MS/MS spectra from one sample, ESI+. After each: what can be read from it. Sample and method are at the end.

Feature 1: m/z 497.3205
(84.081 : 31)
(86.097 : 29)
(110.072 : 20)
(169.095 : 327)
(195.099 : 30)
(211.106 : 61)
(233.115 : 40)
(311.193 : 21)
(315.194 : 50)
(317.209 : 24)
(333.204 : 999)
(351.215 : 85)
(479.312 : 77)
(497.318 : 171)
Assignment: Unassigned. RT = 307 s

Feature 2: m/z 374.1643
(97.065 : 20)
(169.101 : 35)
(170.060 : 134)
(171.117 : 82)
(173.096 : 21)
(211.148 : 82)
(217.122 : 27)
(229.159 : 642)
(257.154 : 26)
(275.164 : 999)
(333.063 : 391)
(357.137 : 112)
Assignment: C17H28NO6S+; most likely C17H24O6S as [M+NH4]+. No structure assigned. Confidence 0.89. RT = 310 s.
Fragment ions: 357.137 C17H25O6S+ loss of NH3 | 275.164 C17H23O3+ loss of H5NO3S | 229.159 C16H21O+ | 211.148 C16H19+ | 171.117 C13H15+ | 170.060 C11H8NO+

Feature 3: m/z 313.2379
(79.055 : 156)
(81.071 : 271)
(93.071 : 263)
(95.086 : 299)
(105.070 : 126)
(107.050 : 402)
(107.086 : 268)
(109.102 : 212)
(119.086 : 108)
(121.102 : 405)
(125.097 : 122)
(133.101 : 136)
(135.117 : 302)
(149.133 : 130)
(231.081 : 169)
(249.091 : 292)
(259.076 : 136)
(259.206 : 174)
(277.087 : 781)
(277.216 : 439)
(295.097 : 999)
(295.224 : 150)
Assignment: Ion formula C18H33O4+; adduct and structure open. Confidence 1.00. RT = 314 s.
Fragment ions: 277.216 C18H29O2+ loss of 2 H2O | 259.206 C18H27O+ loss of 3 H2O | 149.133 C11H17+ | 135.117 C10H15+ | 133.101 C10H13+ | 125.097 C8H13O+ | 121.102 C9H13+ | 119.086 C9H11+ | 109.102 C8H13+ | 107.086 C8H11+ | 107.050 C7H7O+ | 105.070 C8H9+ | 95.086 C7H11+ | 93.071 C7H9+ | 81.071 C6H9+ | 79.055 C6H7+

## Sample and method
Organism: Mus musculus
MS platform: Q Exactive
Study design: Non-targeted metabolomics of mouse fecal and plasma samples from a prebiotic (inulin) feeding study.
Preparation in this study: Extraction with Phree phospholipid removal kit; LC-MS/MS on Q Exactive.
Treatment: inulin prebiotic
Material: feces
Extract: Phree phospholipid removal kit
Data set: Plasma and Fecal Samples
